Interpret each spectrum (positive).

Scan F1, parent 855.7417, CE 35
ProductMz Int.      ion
93.070    4         C7H9+
95.086    11        C7H11+
97.101    3         C7H13+
98.055    3
99.902    3
173.215   4
197.104   4
201.878   5
236.749   6
261.221   11        C18H29O+
313.274   9         C19H37O3+
354.938   6
387.695   5
388.076   6
464.442   5
497.908   6
513.476   6
535.282   6
543.479   7         C36H63O3+
577.520   9         C37H69O4+
599.506   29        C39H67O4+
855.745   100       C55H99O6+ (precursor)
Result: Best ion formula, uncertain: C55H99O6+. Retention 725 s.

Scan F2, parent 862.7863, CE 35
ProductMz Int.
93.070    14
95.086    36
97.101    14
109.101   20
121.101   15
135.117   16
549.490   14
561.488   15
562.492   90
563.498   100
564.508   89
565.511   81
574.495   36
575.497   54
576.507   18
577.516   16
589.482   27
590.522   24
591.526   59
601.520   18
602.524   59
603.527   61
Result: Ion formula C54H104NO6+; adduct and structure open. A better scan would help confirm this. Retention 726 s.

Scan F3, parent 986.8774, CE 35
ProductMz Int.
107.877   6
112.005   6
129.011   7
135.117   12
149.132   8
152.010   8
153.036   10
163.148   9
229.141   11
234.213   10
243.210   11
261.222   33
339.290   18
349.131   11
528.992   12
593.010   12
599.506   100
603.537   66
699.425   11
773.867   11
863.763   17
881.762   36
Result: By mass alone: 163.148 C12H19+, 149.132 C11H17+. Retention 733 s.

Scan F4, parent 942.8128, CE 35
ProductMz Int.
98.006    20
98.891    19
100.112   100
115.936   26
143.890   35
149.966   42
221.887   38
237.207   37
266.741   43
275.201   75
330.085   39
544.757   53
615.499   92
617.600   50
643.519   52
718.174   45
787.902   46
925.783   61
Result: Mass differences fit NH3 to 925.783. By mass alone: 100.112 C6H14N+. Retention 733 s.

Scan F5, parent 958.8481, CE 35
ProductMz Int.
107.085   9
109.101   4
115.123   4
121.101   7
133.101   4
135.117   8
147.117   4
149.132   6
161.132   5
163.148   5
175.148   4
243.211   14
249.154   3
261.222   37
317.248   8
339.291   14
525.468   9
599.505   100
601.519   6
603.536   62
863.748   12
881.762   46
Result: By mass alone: 163.148 C12H19+, 149.132 C11H17+, 107.085 C8H11+. Retention 733 s.

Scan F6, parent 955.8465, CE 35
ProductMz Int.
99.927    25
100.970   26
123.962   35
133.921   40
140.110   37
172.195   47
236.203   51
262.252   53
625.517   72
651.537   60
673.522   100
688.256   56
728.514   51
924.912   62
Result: Best ion formula, uncertain: C60H111N2O6+. This ion alone may not settle the call. Retention 737 s.

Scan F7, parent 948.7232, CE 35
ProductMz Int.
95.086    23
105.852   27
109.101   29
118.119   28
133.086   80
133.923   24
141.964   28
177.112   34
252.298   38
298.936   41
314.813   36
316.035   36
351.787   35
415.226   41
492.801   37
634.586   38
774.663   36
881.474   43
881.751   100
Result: By mass alone: 133.086 C6H13O3+, 109.101 C8H13+, 95.086 C7H11+. Often a marker: 133.086 (polyethylene glycol unit); isomers are possible. Retention 746 s.

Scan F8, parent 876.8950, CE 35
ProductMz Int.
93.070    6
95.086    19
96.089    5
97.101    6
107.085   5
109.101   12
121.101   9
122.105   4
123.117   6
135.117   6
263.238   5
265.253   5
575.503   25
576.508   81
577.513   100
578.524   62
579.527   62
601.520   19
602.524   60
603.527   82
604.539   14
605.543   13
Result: By mass alone: 123.117 C9H15+, 109.101 C8H13+, 97.101 C7H13+, 95.086 C7H11+, 93.070 C7H9+. Retention 750 s.

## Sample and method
Sample origin: Homo sapiens
Mass spectrometer: Obitrap ID-X Tribrid
Material: tibial bone
Clinical group: deceased body donor
Decomposition stage: Fresh
Method: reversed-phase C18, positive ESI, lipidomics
Time: 2-10 days (fresh, pre-placement)
Project: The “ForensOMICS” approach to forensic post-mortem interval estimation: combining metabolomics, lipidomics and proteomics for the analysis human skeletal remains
